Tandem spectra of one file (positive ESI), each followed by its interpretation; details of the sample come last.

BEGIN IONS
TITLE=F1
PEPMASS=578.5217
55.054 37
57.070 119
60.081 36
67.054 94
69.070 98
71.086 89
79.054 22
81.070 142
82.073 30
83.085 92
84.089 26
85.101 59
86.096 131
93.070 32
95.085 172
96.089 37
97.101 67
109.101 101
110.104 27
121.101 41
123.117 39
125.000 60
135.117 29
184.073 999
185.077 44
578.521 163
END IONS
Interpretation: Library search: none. No formula scored well. By mass alone: 109.101 C8H13+, 97.101 C7H13+, 95.085 C7H11+, 86.096 C5H12N+, 85.101 C6H13+, 83.085 C6H11+, 81.070 C6H9+, 71.086 C5H11+, 69.070 C5H9+, 67.054 C5H7+, 57.070 C4H9+. CE 27.5.

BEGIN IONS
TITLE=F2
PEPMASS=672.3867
60.081 27
86.096 138 C5H12N+
125.000 48 C2H6O4P+
184.073 999
185.077 25
END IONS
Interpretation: A weak lead: PC 26:5;O2, C34H58NO10P, [M+H]+. Estimated probability 0.62. CE 27.5.

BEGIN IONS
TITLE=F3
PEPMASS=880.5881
86.096 167 C5H12N+
95.085 27
125.000 69 C2H6O4P+
184.073 999
185.077 37
603.534 53 C39H71O4+
END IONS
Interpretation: Ion formula probably C52H83NO8P+. Estimated probability 0.74. CE 27.5.

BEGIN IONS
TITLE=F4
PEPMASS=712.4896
60.081 36
86.096 140 C5H12N+
91.054 21
95.085 23
125.000 60 C2H6O4P+
184.073 999
185.077 28
285.242 43 C17H33O3+
END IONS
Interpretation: Ion formula probably C39H71NO8P+. Estimated probability 0.87. CE 27.5.

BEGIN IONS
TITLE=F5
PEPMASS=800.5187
60.081 37
81.070 21
86.096 231 C5H12N+
95.085 22
125.000 76
146.982 82 C2H5NaO4P+
184.073 999
185.077 38
341.304 34
END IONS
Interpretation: Ion formula probably C44H76NNaO8P+. Estimated probability 0.81. CE 27.5.

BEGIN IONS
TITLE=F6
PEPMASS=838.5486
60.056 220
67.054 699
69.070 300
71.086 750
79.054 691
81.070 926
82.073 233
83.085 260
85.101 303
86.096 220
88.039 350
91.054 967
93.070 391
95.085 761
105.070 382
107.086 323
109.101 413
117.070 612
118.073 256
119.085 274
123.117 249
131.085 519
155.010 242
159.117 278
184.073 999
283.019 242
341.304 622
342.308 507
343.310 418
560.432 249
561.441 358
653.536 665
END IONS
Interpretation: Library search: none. No formula scored well. By mass alone: 131.085 C10H11+, 119.085 C9H11+, 117.070 C9H9+, 109.101 C8H13+, 107.086 C8H11+, 105.070 C8H9+, 95.085 C7H11+, 93.070 C7H9+, 91.054 C7H7+, 88.039 C3H6NO2+, 86.096 C5H12N+, 85.101 C6H13+, 83.085 C6H11+, 81.070 C6H9+, 79.054 C6H7+, 71.086 C5H11+, 69.070 C5H9+, 67.054 C5H7+. Often a marker: 91.054 (benzyl or tropylium); isomers are possible. CE 27.5.

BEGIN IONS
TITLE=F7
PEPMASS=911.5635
67.054 524 C5H7+
79.054 523 C6H7+
81.070 505 C6H9+
91.054 495 C7H7+
93.070 452 C7H9+
95.085 572 C7H11+
341.305 572 C21H41O3+
651.531 999 C36H76O7P+
END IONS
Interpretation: Likely the lipid PI 40:6 (C49H83O13P, [M+H]+). Estimated probability 0.72. CE 27.5.

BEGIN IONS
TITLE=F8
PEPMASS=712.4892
60.081 30
86.096 140 C5H12N+
95.085 20
125.000 53 C2H6O4P+
184.073 999
185.076 29
285.242 36
END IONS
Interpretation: Ion formula probably C39H71NO8P+. Estimated probability 0.87. CE 27.5.
